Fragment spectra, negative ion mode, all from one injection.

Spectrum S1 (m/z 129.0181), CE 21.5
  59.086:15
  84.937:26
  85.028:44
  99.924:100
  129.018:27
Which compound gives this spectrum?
Likely inorganic or metal-containing ion. This scan alone may not settle the call. The spectrum may be mixed. RT = 5.6 min

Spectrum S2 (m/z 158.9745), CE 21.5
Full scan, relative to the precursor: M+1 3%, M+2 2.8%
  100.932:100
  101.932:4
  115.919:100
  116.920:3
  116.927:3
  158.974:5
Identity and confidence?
Likely inorganic or metal-containing ion. RT = 5.6 min

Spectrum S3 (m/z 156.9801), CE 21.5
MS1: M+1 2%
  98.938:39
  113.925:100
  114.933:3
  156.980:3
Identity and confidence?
Likely inorganic or metal-containing ion. RT = 5.6 min

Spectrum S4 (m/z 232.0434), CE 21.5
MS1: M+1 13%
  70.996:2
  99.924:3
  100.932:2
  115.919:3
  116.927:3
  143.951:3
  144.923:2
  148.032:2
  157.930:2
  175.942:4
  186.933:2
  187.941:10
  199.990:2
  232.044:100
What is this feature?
Likely inorganic or metal-containing ion. RT = 5.6 min

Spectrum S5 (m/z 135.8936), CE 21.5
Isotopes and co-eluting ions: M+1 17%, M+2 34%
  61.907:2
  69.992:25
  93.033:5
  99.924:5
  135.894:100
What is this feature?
Likely inorganic or metal-containing ion. This scan alone may not settle the call. RT = 5.6 min

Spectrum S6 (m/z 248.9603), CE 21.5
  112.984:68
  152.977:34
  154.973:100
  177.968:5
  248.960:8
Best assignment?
Likely inorganic or metal-containing ion. RT = 5.6 min

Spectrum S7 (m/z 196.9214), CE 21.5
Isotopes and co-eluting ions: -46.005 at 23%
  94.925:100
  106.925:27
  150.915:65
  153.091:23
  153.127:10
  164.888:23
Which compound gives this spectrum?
Likely inorganic or metal-containing ion. RT = 5.6 min

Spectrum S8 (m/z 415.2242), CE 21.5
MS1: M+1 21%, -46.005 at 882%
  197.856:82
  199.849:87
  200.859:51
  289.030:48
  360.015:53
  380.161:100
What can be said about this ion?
Best ion formula, uncertain: C23H31N2O5-. This ion alone may not settle the call. Much of the strong signal is not assigned to this ion. RT = 5.6 min

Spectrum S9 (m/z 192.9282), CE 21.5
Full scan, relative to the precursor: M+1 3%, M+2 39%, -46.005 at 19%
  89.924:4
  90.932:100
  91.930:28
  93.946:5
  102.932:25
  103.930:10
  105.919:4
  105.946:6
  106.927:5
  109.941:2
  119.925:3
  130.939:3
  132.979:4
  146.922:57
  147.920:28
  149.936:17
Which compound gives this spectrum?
Likely inorganic or metal-containing ion. RT = 5.6 min

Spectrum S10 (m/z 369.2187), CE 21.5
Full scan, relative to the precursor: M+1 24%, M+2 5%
  50.072:19
  81.934:23
  233.165:66 C14H21N2O-
  295.182:100 C19H23N2O- (loss of C3H6O2)
  340.229:24
Best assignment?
Best ion formula, uncertain: C22H29N2O3-. RT = 5.6 min

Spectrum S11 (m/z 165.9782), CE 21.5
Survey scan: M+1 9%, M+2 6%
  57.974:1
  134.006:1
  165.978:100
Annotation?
Likely inorganic or metal-containing ion. This scan alone may not settle the call. RT = 5.6 min

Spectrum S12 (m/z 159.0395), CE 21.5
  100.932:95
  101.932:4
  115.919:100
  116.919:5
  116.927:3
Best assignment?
Likely inorganic or metal-containing ion. The spectrum may be mixed. RT = 5.6 min

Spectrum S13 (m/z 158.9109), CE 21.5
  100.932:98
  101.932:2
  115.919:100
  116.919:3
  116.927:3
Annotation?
Likely inorganic or metal-containing ion. The spectrum may be mixed. RT = 5.6 min

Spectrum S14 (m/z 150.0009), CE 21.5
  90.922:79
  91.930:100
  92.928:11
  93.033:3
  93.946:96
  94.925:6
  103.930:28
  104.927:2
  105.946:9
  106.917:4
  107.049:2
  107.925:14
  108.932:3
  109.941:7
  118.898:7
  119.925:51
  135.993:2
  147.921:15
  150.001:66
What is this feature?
Likely inorganic or metal-containing ion. The spectrum may be mixed. RT = 5.6 min

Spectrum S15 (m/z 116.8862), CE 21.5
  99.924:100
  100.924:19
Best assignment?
Likely inorganic or metal-containing ion. This scan alone may not settle the call. The spectrum may be mixed. RT = 5.6 min

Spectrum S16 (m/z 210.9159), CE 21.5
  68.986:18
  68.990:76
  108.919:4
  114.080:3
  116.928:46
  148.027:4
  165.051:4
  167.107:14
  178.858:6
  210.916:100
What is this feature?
Likely inorganic or metal-containing ion. This scan alone may not settle the call. RT = 5.7 min

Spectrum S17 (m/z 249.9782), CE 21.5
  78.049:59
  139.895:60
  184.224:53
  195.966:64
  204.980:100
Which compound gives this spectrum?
Likely inorganic or metal-containing ion. RT = 5.7 min

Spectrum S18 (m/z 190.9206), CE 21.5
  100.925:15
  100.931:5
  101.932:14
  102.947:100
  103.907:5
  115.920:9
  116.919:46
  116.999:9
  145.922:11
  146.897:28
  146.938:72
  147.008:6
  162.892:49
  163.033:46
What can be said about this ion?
Likely inorganic or metal-containing ion. The spectrum may be mixed. RT = 5.7 min

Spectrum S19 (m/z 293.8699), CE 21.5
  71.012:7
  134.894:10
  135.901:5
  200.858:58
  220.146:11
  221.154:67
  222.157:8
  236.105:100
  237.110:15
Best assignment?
Likely inorganic or metal-containing ion. The spectrum may be mixed. RT = 5.7 min

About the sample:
Organism or sample type: Solanum lycopersicum
Instrument: Thermo Q Exactive Plus Orbitrap
Preparation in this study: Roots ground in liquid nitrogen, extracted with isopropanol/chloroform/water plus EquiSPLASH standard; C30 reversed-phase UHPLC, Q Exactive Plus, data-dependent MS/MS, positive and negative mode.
Sample: extract: isopropanol/chloroform/methanol lipid extraction; strain: Moneymaker; method: C30 reversed phase, negative mode; treatment: hypoxia (48 h waterlogging); material: roots
Study: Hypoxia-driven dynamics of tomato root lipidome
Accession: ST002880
